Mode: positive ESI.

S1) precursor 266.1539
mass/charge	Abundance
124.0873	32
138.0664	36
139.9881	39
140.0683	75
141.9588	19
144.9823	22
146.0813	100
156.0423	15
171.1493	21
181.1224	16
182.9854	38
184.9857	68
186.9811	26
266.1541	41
Ion formula C18H20NO+; adduct and structure open. A better scan would help confirm this. Some main peaks are unassigned, so the spectrum may be mixed.

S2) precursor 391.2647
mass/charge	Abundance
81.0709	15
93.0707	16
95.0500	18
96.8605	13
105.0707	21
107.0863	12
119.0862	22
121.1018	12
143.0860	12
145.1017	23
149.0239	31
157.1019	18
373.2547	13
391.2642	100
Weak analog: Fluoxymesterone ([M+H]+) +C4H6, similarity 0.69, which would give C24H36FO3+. Mass differences fit H2O to 373.2547. Fragments with one fitting formula: 157.1019 C12H13+, 145.1017 C11H13+, 143.0860 C11H11+, 121.1018 C9H13+, 119.0862 C9H11+, 107.0863 C8H11+, 105.0707 C8H9+, 95.0500 C6H7O+, 93.0707 C7H9+, 81.0709 C6H9+.

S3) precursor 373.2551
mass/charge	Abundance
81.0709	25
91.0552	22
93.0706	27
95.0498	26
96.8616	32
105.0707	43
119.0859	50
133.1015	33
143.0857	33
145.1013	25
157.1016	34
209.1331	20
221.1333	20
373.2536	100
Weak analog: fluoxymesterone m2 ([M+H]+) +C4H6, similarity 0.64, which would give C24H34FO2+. Fragments with one fitting formula: 157.1016 C12H13+, 145.1013 C11H13+, 143.0857 C11H11+, 133.1015 C10H13+, 119.0859 C9H11+, 105.0707 C8H9+, 95.0498 C6H7O+, 93.0706 C7H9+, 91.0552 C7H7+, 81.0709 C6H9+. Possible markers: 91.0552 (benzyl or tropylium).

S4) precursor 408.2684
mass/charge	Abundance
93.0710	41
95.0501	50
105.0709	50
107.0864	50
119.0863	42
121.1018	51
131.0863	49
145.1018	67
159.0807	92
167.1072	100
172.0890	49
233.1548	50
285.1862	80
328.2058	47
Tentative formulas, best first: C22H38N3O2S+ 0.42. Fragments with one fitting formula: 145.1018 C11H13+, 131.0863 C10H11+, 121.1018 C9H13+, 119.0863 C9H11+, 107.0864 C8H11+, 105.0709 C8H9+, 95.0501 C6H7O+, 93.0710 C7H9+.

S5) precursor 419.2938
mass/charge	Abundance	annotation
93.0706	57	C7H9+
95.0863	36	C7H11+
96.8606	55
105.0705	55	C8H9+
107.0865	42	C8H11+
119.0861	100	C9H11+
131.0860	45	C10H11+
133.1016	58	C10H13+
145.1016	88	C11H13+
157.1017	57	C12H13+
159.1174	55	C12H15+
171.1173	38	C13H15+
173.1331	32	C13H17+
419.2954	54	precursor
Tentative composition C29H39O2+.

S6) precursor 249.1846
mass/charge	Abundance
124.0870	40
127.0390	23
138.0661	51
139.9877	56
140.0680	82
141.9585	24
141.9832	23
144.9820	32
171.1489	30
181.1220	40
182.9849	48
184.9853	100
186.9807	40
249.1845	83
Mass differences fit C5H8 to 181.1220.

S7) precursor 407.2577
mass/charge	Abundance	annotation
55.0553	17	C4H7+
83.0864	25	C6H11+
93.0707	20	C7H9+
95.0499	43	C6H7O+
95.0864	19	C7H11+
97.0655	34	C6H9O+
105.0706	21	C8H9+
107.0862	26	C8H11+
113.0968	18	C7H13O+
145.1015	20	C11H13+
157.1017	24	C12H13+
239.1439	18	C17H19O+
298.1935	29	C20H26O2+•
407.2585	100	precursor
Tentative composition C27H35O3+.

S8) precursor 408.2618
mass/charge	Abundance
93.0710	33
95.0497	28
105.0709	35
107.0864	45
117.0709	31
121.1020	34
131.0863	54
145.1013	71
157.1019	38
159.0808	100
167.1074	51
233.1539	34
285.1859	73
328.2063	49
Tentative composition C27H35O3+. The selected precursor is its M+1 isotope peak.

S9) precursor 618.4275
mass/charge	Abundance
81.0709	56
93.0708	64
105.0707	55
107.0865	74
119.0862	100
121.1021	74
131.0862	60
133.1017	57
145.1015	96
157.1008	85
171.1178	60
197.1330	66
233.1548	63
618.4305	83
Fragments with one fitting formula: 171.1178 C13H15+, 145.1015 C11H13+, 133.1017 C10H13+, 131.0862 C10H11+, 121.1021 C9H13+, 119.0862 C9H11+, 107.0865 C8H11+, 105.0707 C8H9+, 93.0708 C7H9+, 81.0709 C6H9+.

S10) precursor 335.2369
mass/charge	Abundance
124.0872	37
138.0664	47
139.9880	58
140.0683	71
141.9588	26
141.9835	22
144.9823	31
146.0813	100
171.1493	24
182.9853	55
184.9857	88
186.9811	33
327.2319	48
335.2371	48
Fragments with one fitting formula: 146.0813 C6H12NO3+, 124.0872 C6H10N3+.

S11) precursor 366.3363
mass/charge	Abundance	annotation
55.0552	6	C4H7+
67.0552	23	C5H7+
69.0709	12	C5H9+
79.0550	4	C6H7+
81.0707	29	C6H9+
83.0864	6	C6H11+
93.0706	4	C7H9+
95.0862	26	C7H11+
96.8583	4
96.8651	4
109.1018	9	C8H13+
123.1174	4	C9H15+
307.2635	53	C20H35O2+ (loss of C3H9N)
366.3372	100	precursor
Tentatively the lipid FA 18:2 ester of choline (C23H44NO2, [M]+).

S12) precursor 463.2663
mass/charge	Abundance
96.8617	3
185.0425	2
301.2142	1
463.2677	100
Tentative composition C24H40NaO7+.

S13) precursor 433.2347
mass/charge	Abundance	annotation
67.0553	31	C5H7+
81.0707	46	C6H9+
93.0706	26	C7H9+
95.0860	38	C7H11+
96.8596	23
98.9848	42	H4O4P+
107.0862	21	C8H11+
109.1018	18	C8H13+
121.1018	18	C9H13+
149.1329	15	C11H17+
155.0109	20	C3H8O5P+
243.2116	22	C18H27+
261.2218	77	C18H29O+
335.2583	100	C21H35O3+ (loss of H3PO4)
C21H38O7P+; most likely C21H37O7P as [M+H]+. No structure assigned. Class: Glycerophospholipids.

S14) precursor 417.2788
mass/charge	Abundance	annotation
95.0861	17	C7H11+
96.8613	20
109.0655	43	C7H9O+
119.0862	29	C9H11+
121.1018	32	C9H13+
133.1018	34	C10H13+
145.1019	18	C11H13+
157.1017	22	C12H13+
187.1488	20	C14H19+
195.1179	13	C15H15+
209.1330	15	C16H17+
359.2382	19	C26H31O+ (loss of C3H6O)
399.2699	15	C29H35O+ (loss of H2O)
417.2794	100	precursor
Tentative composition C29H37O2+.

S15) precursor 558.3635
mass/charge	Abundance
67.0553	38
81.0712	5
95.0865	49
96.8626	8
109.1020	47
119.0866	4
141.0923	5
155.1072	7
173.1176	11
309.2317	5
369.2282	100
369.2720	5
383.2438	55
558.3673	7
Tentative formulas, best first: C29H52NO9+ 0.66. Assuming C29H52NO9+: fragment formulas: 383.2438 C21H35O6+, 369.2282 C20H33O6+, 173.1176 C9H17O3+, 155.1072 C9H15O2+, 141.0923 C8H13O2+, 119.0866 C9H11+, 109.1020 C8H13+, 95.0865 C7H11+, 81.0712 C6H9+, 67.0553 C5H7+.

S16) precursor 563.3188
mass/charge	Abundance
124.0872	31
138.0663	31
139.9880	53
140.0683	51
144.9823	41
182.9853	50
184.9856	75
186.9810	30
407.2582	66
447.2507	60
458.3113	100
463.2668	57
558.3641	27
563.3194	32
Fragments with one fitting formula: 138.0663 C6H8N3O+, 124.0872 C6H10N3+.

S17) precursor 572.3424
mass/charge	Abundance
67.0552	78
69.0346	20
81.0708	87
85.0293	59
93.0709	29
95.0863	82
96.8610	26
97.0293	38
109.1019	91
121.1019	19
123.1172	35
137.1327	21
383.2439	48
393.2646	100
Tentative formulas, best first: C29H50NO10+ 0.66. Assuming C29H50NO10+: peaks explained: 393.2646 C23H37O5+, 383.2439 C21H35O6+, 137.1327 C10H17+, 123.1172 C9H15+, 121.1019 C9H13+, 109.1019 C8H13+, 97.0293 C5H5O2+, 95.0863 C7H11+, 93.0709 C7H9+, 85.0293 C4H5O2+, 81.0708 C6H9+, 69.0346 C4H5O+, 67.0552 C5H7+.

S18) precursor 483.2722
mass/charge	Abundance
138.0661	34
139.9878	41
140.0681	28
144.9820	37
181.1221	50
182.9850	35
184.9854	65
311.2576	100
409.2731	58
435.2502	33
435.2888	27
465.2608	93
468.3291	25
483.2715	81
Ion formula C22H44O9P+; adduct and structure open. A better scan would help confirm this.

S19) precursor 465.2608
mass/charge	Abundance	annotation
55.0554	10	C4H7+
57.0711	4
69.0710	15	C5H9+
83.0865	16	C6H11+
95.0864	3
96.8617	16
97.1021	12	C7H13+
98.9850	23	H4O4P+
121.1018	4	C9H13+
135.1174	3
155.0108	38	C3H8O5P+
237.2218	5	C16H29O+
311.2589	100	C19H35O3+
447.2522	31	C22H40O7P+ (loss of H2O)
Tentatively the lipid LPG 16:1 (C22H43O9P, [M+H-H2O]+).

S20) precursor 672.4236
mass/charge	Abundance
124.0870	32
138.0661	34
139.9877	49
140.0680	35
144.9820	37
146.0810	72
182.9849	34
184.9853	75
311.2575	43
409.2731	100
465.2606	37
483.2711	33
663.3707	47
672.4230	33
Fragments with one fitting formula: 138.0661 C6H8N3O+, 124.0870 C6H10N3+.

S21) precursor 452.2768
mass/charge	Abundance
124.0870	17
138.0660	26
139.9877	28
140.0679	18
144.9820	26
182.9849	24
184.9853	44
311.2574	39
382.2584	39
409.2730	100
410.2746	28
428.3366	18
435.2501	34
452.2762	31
Mass differences fit HNCO to 409.2730. Fragments with one fitting formula: 124.0870 C6H10N3+.

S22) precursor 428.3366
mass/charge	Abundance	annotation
60.0454	42	C2H6NO+
82.0661	8	C5H8N+
93.0706	8	C7H9+
94.0661	12	C6H8N+
95.0498	8	C6H7O+
96.8637	8
110.0969	7	C7H12N+
121.0654	8	C8H9O+
126.0919	11	C7H12NO+
138.0914	43	C8H12NO+
139.0761	7	C8H11O2+
156.1018	22	C8H14NO2+
410.3277	15	C24H44NO4+ (loss of H2O)
428.3372	100	precursor
Tentative composition C24H46NO5+.

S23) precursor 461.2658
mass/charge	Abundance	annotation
67.0552	16	C5H7+
79.0551	13	C6H7+
81.0708	17	C6H9+
93.0707	10	C7H9+
95.0862	24	C7H11+
96.8634	26
98.9849	16	H4O4P+
107.0858	9	C8H11+
109.1018	11	C8H13+
121.1016	11	C9H13+
127.0157	10	C2H8O4P+
155.0102	11
183.0423	17	C5H12O5P+
335.2581	100	C21H35O3+
Tentatively CCC=CCC=CCC=CCCCCCCCC(=O)OCC(O)COP(=O)(O)OCC or a related isomer (C23H41O7P, [M+H]+).
Structure candidates for C23H41O7P [M+H]+, most likely first: CCC=CCC=CCC=CCCCCCCCC(=O)OCC(O)COP(=O)(O)OCC, p=0.44 | CCC=CCC=CCC=CCCCCCCCC(=O)OC(CO)COP(=O)(O)OCC (in silico), p=0.04 | other, p=0.52

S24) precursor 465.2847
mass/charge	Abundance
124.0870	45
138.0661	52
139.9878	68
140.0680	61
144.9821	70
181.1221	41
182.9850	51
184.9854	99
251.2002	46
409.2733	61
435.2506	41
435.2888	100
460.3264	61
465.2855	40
Fragments with one fitting formula: 138.0661 C6H8N3O+, 124.0870 C6H10N3+.

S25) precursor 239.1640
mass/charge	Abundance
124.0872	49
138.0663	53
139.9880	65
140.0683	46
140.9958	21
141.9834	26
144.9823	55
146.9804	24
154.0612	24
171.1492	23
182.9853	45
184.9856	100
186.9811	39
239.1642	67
Ion formula C14H23O3+; adduct and structure open. A better scan would help confirm this. Some main peaks are unassigned, so the spectrum may be mixed.

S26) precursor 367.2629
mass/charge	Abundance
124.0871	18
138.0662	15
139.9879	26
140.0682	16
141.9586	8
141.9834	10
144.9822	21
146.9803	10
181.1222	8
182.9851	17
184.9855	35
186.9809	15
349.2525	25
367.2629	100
Fragments with one fitting formula: 138.0662 C6H8N3O+, 124.0871 C6H10N3+.

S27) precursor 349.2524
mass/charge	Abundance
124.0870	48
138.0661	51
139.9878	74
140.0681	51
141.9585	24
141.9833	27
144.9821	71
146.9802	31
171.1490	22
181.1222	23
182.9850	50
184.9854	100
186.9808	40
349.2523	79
Fragments with one fitting formula: 138.0661 C6H8N3O+, 124.0870 C6H10N3+.

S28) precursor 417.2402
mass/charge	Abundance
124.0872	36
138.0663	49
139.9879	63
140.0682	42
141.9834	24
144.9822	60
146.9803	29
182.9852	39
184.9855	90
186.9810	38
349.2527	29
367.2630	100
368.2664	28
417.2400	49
Ion formula C21H38O6P+; adduct and structure open. Another ion of the same compound would help confirm this. Some main peaks are unassigned, so the spectrum may be mixed.

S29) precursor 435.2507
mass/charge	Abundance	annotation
67.0554	28	C5H7+
81.0708	41	C6H9+
93.0708	16	C7H9+
95.0863	38	C7H11+
96.8624	46
98.9850	39	H4O4P+
109.0655	42	C7H9O+
109.1021	17	C8H13+
119.0864	15	C9H11+
121.1021	17	C9H13+
155.0107	55	C3H8O5P+
245.2275	23	C18H29+
263.2378	55	C18H31O+
337.2744	100	C21H37O3+ (loss of H3PO4)
Tentatively the lipid LPA 18:2 (C21H39O7P, [M+H]+).
